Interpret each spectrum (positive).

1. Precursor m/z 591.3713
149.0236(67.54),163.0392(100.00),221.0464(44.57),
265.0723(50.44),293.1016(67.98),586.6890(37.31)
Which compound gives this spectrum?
Tentative composition C28H56NaO11+. This ion alone may not settle the call. Elutes at 16.9 min.

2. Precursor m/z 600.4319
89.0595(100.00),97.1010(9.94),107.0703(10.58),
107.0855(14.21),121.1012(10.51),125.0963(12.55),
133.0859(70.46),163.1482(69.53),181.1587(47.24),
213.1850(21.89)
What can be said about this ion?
Tentative composition C29H62NO11+. This spectrum alone may not be enough to confirm it. Elutes at 17.0 min.
Peaks: 89.0595: C4H9O2+ | 97.1010: C7H13+ | 107.0703: C4H11O3+ | 107.0855: C8H11+ | 121.1012: C9H13+ | 125.0963: C8H13O+ | 133.0859: C6H13O3+ | 163.1482: C12H19+ | 181.1587: C12H21O+ | 213.1850: C13H25O2+
Chance of each structure for C29H58O11 [M+NH4]+: CCCCCCCCCCCOCCOCCOCCOCCOCCOCCOCCOCCOCC(=O)O (in silico): 14% | something else: 86%

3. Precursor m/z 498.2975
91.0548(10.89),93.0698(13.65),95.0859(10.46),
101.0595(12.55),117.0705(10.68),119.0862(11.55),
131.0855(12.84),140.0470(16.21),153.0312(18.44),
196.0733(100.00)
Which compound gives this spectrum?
Fragments with one fitting formula: 131.0855 C10H11+, 119.0862 C9H11+, 117.0705 C9H9+, 101.0595 C5H9O2+, 95.0859 C7H11+, 93.0698 C7H9+, 91.0548 C7H7+. No confident formula. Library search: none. Elutes at 17.2 min.

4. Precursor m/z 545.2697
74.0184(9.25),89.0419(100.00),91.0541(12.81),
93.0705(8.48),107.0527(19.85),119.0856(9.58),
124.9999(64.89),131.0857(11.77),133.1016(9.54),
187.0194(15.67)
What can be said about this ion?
Fragments with one fitting formula: 133.1016 C10H13+, 131.0857 C10H11+, 119.0856 C9H11+, 93.0705 C7H9+, 91.0541 C7H7+. No confident formula. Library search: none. Elutes at 17.3 min.

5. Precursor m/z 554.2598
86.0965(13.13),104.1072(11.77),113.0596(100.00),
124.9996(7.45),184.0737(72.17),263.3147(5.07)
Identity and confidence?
Fragments with one fitting formula: 113.0596 C6H9O2+, 104.1072 C5H14NO+, 86.0965 C5H12N+. Candidate ion formulas, none certain: C27H40NO11+ 0.80. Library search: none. Elutes at 17.3 min.

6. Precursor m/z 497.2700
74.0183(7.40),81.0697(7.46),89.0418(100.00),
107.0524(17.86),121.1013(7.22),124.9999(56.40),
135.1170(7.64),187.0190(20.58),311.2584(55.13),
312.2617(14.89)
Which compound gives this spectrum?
Fragments with one fitting formula: 135.1170 C10H15+, 121.1013 C9H13+, 81.0697 C6H9+. Candidate ion formulas, none certain: C28H42NaO4S+ 0.09. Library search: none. Elutes at 17.4 min.

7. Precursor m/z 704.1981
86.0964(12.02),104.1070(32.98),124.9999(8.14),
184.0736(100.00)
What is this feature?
Fragments with one fitting formula: 104.1070 C5H14NO+, 86.0964 C5H12N+. No confident formula. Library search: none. Elutes at 17.8 min.

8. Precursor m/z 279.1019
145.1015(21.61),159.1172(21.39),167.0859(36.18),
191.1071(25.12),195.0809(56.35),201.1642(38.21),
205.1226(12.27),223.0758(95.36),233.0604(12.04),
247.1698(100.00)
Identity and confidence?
C18H15O3+; most likely C18H14O3 as [M+H]+. No structure assigned. Elutes at 18.4 min.

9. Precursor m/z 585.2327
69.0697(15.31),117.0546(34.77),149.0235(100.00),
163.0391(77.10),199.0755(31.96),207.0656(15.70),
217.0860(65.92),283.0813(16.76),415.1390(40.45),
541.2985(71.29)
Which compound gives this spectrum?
Tentative composition C31H37O11+. Elutes at 18.7 min.
Peaks: 69.0697: C5H9+ | 117.0546: C5H9O3+ | 149.0235: C8H5O3+ | 163.0391: C9H7O3+ | 199.0755: C13H11O2+ | 207.0656: C11H11O4+ | 217.0860: C13H13O3+ | 283.0813: C13H15O7+ | 415.1390: C22H23O8+

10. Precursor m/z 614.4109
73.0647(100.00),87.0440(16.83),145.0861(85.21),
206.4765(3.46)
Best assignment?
C29H60NO12+; most likely C29H56O12 as [M+NH4]+. No structure assigned. Elutes at 18.7 min.
Peaks: 73.0647: C4H9O+ | 87.0440: C4H7O2+ | 145.0861: C7H13O3+

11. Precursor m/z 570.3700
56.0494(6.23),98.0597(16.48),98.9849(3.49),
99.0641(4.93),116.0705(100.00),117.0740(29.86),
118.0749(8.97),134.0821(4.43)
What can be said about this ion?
Fragments with one fitting formula: 116.0705 C5H10NO2+, 98.0597 C5H8NO+, 56.0494 C3H6N+. No confident formula. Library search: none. Elutes at 18.9 min.

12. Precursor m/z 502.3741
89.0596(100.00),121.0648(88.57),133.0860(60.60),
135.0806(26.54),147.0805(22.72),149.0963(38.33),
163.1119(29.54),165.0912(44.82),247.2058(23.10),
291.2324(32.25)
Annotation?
Tentatively CCCCCCCCCc1ccc(OCCOCCOCCOCCOCCOCCO)cc1 or a related isomer (C27H48O7, [M+NH4]+). Class: Benzene and substituted derivatives. Elutes at 19.5 min.
Peaks: 121.0648: C8H9O+ | 135.0806: C9H11O+ | 147.0805: C10H11O+ | 149.0963: C10H13O+ | 163.1119: C11H15O+ | 165.0912: C10H13O2+ | 247.2058: C17H27O+
Chance of each structure for C27H48O7 [M+NH4]+: CCCCCCC(C)(C)c1ccc(OCCOCCOCCOCCOCCOCCO)cc1: 21% | CCCCCCCCCc1ccc(OCCOCCOCCOCCOCCOCCO)cc1: 14% | something else: 65%

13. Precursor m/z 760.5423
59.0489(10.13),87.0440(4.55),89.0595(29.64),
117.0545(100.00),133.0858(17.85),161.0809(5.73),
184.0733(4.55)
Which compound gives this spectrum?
Tentatively CCCCCCCCCCCCOCCOCCOCCOCCOCCOCCOCCOCCOCCOCCOCCOCC(=O)OC or a related isomer (C37H74O14, [M+NH4]+). Class: Carboxylic acids and derivatives. Elutes at 19.8 min.
Peaks: 59.0489: C3H7O+ | 87.0440: C4H7O2+ | 89.0595: C4H9O2+ | 117.0545: C5H9O3+ | 133.0858: C6H13O3+ | 161.0809: C7H13O4+
Chance of each structure for C37H74O14 [M+NH4]+: CCCCCCCCCCCCOCCOCCOCCOCCOCCOCCOCCOCCOCCOCCOCCOCC(=O)OC: 31% | something else: 69%

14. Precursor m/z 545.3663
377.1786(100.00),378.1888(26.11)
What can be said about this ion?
[M+Na]+ of C27H54O9; probably CCCCCCCCCCCCOCCOCCOCCOCCOCCOCCOCC(=O)OC or a near isomer. Class: Carboxylic acids and derivatives. This ion alone may not settle the call. Elutes at 20.1 min.
Peaks: 377.1786: C15H30NaO9+

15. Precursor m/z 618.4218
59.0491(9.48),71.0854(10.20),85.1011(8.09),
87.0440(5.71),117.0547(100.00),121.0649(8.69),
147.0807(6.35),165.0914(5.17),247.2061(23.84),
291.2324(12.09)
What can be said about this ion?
Tentatively CCCCCCCCCc1ccc(OCCOCCOCCOCCOCCOCCOCCOCC(=O)OC)cc1 or a related isomer (C32H56O10, [M+NH4]+). Class: Phenol ethers. Elutes at 20.2 min.
Peaks: 59.0491: C3H7O+ | 71.0854: C5H11+ | 85.1011: C6H13+ | 87.0440: C4H7O2+ | 117.0547: C5H9O3+ | 121.0649: C8H9O+ | 147.0807: C10H11O+ | 165.0914: C10H13O2+ | 247.2061: C17H27O+ | 291.2324: C19H31O2+
Chance of each structure for C32H56O10 [M+NH4]+: CCCCCCCCCc1ccc(OCCOCCOCCOCCOCCOCCOCCOCC(=O)OC)cc1: 35% | CCCCCCCCCc1ccc(OCCOCCOCCOCCOCCOCCOCCOCCC(=O)O)cc1: 7% | something else: 58%

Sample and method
Source given for the study: environmental samples
Mass spectrometer: Q Exactive
Preparation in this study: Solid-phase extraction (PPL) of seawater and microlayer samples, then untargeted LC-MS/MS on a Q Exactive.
Run details: setting: seaspray mesocosm; material: total organic matter; extract: solid-phase extraction (PPL)
Study: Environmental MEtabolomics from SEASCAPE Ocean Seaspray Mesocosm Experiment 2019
